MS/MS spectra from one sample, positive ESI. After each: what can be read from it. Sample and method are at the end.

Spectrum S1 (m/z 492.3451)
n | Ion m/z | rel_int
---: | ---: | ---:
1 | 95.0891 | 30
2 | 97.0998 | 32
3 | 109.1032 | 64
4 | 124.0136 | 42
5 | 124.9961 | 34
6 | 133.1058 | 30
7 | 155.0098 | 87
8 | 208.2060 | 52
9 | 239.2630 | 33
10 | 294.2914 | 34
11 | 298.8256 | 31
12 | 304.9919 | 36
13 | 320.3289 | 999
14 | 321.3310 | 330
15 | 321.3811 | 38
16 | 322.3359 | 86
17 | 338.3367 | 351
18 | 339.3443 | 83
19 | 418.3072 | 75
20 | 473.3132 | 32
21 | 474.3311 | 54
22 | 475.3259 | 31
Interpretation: Composition C25H51NO6P+; not identified further. Retention 427 s.

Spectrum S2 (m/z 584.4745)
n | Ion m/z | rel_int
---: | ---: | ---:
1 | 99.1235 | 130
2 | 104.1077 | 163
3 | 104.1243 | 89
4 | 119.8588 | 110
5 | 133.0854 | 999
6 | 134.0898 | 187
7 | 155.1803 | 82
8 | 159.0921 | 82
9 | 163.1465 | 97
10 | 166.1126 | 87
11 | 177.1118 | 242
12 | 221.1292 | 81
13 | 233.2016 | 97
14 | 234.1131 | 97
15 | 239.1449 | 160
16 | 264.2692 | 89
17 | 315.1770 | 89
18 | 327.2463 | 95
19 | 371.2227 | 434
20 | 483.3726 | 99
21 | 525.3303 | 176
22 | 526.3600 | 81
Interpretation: Likely formula C30H62O9 ([M+NH4]+, ion C30H66NO9+). Estimated probability 0.74. Retention 450 s.
Candidates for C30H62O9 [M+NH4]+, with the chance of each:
- CCCCCCCCCCCCCCOCCOCCOCCOCCOCCOCCOCCOCCO: 45%
- CCCCCCCCOCCOCCOCCOCCOCCOCCOCCOCCOCCCCCC: 5%
- CCCCCCCOCCOCCOCCOCCOCCOCCOCCOCCOCCCCCCC: 4%
- CCCCCCCCCCOCCOCCOCCOCCOCCOCCOCCOCCOCCCC: 4%
- not listed: 42%
Annotated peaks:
- 133.0854 C6H13O3+
- 155.1803 C11H23+
- 177.1118 C8H17O4+
- 264.2692 C18H34N+

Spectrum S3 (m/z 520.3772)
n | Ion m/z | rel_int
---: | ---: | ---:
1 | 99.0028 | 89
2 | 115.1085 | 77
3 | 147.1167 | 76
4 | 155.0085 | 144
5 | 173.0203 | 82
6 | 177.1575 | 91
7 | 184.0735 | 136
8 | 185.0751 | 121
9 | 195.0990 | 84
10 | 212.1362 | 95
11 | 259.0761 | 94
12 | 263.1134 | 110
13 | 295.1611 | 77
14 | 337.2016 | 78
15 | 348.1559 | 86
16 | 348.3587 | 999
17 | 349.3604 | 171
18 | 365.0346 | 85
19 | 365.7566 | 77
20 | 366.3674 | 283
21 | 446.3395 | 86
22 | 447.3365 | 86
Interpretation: Composition C27H55NO6P+; not identified further. This scan alone may not settle the call. Retention 454 s.

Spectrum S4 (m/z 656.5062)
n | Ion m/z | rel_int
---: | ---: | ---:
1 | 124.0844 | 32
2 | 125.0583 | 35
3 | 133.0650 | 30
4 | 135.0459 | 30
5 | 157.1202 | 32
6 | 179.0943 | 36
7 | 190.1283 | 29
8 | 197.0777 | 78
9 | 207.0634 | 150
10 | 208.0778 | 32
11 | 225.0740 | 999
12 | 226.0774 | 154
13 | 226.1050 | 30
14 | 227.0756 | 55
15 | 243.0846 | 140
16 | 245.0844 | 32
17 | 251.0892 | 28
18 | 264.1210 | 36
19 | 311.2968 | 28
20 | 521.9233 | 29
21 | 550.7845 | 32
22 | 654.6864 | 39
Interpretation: Tentative composition C37H70NO8+. This scan alone may not settle the call. Retention 611 s.

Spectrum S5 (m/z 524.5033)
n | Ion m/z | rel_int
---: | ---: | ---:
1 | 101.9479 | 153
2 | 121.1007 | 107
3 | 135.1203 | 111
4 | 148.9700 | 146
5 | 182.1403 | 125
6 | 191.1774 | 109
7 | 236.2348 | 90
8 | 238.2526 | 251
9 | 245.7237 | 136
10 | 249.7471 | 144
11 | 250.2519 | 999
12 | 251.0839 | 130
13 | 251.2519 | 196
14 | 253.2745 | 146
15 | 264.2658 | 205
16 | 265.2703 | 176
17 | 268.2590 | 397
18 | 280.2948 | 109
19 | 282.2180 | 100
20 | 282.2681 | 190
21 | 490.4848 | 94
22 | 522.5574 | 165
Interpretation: A weak lead: Cer 33:1;O2, C33H65NO3, [M+H]+. Much of the strong signal is not assigned to this ion. Retention 636 s.

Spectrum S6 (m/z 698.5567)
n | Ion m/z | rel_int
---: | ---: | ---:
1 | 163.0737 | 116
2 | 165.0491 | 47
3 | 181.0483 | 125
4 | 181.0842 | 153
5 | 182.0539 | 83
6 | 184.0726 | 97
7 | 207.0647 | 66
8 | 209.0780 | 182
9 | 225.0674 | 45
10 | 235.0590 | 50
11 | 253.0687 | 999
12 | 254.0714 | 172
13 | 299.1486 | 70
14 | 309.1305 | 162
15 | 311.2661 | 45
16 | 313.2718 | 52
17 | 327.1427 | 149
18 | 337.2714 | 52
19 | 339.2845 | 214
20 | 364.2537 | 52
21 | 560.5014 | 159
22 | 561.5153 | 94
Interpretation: Tentative composition C40H76NO8+. Retention 652 s.

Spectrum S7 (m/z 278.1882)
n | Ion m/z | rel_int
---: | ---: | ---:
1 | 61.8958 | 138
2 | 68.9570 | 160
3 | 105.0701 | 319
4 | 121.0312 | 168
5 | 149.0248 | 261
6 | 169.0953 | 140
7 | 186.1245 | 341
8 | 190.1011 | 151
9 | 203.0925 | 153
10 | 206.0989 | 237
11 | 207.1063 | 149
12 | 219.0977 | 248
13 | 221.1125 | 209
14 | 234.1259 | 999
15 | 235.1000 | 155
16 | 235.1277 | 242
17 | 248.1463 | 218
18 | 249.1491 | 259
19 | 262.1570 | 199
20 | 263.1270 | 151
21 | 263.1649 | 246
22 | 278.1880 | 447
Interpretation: Tentative composition C20H24N+. Much of the strong signal is not assigned to this ion. Retention 711 s.

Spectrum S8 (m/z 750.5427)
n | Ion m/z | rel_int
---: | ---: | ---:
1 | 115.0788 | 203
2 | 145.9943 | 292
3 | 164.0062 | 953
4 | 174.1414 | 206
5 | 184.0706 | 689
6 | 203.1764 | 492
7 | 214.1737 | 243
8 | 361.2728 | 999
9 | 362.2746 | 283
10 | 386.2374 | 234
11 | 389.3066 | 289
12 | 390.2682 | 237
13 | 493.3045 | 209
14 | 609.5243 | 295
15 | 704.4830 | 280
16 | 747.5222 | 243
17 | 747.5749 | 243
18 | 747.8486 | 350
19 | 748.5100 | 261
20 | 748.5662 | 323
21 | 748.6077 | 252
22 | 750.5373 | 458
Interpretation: Tentative composition C43H77NO7P+. Retention 722 s.

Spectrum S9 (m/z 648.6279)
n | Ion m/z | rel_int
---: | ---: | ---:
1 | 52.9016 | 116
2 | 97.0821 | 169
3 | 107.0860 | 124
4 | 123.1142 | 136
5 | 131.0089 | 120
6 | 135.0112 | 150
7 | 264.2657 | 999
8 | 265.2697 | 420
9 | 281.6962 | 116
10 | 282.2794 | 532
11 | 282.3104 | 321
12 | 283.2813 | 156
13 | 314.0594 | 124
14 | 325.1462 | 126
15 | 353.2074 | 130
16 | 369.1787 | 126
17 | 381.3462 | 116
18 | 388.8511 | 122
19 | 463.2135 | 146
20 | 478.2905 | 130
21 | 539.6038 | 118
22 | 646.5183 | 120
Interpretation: Tentative composition C42H82NO3+. Much of the strong signal is not assigned to this ion. Retention 748 s.

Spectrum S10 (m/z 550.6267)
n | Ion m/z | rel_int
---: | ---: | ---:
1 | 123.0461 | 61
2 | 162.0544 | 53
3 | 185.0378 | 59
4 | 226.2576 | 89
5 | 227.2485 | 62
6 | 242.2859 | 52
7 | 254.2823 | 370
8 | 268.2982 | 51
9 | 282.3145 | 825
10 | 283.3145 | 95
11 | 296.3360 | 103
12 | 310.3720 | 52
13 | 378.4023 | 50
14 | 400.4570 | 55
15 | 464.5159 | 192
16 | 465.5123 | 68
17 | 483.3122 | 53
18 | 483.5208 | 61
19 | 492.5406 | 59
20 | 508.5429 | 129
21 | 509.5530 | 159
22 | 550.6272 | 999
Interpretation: Tentative composition C38H80N+. Retention 750 s.

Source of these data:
Source: Homo sapiens
Instrument: maXis
Preparation in this study: Sputum metabolites extracted with ethyl acetate and methanol; LC-MS/MS on a maXis qTOF; molecular networking in GNPS.
Study design: Sputum samples from a single cystic fibrosis patient were collected under a rapid response clinic during acute exacerbation events. The metabolomes of sputum at different collection times are profiled to track changes in the lung microbial and host metabolites.
Clinical group: cystic fibrosis
Material: sputum
Data set: Rapid Response CF94
